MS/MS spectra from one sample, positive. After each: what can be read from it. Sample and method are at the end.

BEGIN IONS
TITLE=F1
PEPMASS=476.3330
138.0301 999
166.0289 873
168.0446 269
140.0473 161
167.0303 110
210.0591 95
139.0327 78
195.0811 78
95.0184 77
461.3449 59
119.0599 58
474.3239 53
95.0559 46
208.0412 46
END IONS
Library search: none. No confident formula. Fragments with one fitting formula: 138.0301 C5H4N3O2+, 119.0599 C7H7N2+. Eluted at 5.4 min.

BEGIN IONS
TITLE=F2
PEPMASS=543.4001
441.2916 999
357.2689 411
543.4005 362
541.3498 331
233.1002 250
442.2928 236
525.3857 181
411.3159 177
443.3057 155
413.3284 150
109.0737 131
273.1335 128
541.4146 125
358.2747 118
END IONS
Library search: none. No confident formula. Eluted at 6.0 min.

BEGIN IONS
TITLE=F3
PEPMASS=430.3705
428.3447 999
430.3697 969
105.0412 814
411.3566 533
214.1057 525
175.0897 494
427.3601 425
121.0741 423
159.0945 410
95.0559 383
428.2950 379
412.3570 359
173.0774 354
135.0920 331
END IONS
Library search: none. No confident formula. Fragments with one fitting formula: 135.0920 C8H11N2+. Eluted at 6.2 min.

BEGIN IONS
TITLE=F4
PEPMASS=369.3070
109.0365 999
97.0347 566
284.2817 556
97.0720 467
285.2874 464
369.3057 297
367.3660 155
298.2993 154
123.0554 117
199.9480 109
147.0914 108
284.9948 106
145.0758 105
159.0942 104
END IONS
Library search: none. No confident formula. Fragments with one fitting formula: 147.0914 C9H11N2+, 145.0758 C9H9N2+, 123.0554 C6H7N2O+. Eluted at 6.5 min.

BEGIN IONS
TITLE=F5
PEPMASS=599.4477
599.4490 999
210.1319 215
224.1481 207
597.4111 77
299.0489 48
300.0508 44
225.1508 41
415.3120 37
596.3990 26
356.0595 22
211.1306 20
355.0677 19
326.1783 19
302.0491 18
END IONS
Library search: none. No confident formula. Eluted at 6.5 min.

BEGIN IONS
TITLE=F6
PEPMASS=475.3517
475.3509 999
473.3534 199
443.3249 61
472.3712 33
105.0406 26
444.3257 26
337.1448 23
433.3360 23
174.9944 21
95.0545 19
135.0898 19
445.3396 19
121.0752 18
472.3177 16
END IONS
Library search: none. No confident formula. Neutral losses: CH4O to 443.3249. Eluted at 6.5 min.

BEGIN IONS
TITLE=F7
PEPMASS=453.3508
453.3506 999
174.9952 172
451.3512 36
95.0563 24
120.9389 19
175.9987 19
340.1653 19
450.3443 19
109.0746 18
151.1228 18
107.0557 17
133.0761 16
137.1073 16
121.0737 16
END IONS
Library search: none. No confident formula. Fragments with one fitting formula: 151.1228 C9H15N2+, 137.1073 C8H13N2+, 133.0761 C8H9N2+. Eluted at 6.6 min.

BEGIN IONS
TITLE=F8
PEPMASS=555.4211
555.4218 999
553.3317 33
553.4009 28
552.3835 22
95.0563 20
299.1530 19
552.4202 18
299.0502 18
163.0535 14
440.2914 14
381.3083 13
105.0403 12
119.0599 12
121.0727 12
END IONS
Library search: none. No confident formula. Fragments with one fitting formula: 119.0599 C7H7N2+. Eluted at 6.6 min.

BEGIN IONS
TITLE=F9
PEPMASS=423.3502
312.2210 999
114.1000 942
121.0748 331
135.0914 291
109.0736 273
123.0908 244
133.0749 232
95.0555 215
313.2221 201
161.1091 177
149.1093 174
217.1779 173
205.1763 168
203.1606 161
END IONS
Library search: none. No confident formula. Fragments with one fitting formula: 135.0914 C8H11N2+. Eluted at 6.8 min.

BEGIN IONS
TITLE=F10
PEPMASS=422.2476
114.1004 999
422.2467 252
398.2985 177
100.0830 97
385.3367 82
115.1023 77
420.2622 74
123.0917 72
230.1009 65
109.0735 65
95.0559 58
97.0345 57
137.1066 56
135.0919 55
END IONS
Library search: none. No confident formula. Fragments with one fitting formula: 135.0919 C8H11N2+, 123.0917 C7H11N2+. Eluted at 7.1 min.

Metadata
Organism: Lyngbya sp.
MS platform: impact HD
Study design: Crude extracts of field-collected -cultured Moorena bouillonii and related Lyngbya cyanobacteria from many tropical sites were profiled by LC-MS/MS for molecular networking. Samples include QC and analysis blanks; sites include shrimp-associated and non-associated collections.
Setting: Papua New Guinea
Latitude and longitude as deposited: 10.26 S, 150.77 E
Shrimp association: shrimp
Extract: dichloromethane-methanol (2:1)
Material: cyanobacterial biomass
Project: Moorena bouillonii extracts
Keywords: Cyanobacterium, Moorena bouillonii
Accession: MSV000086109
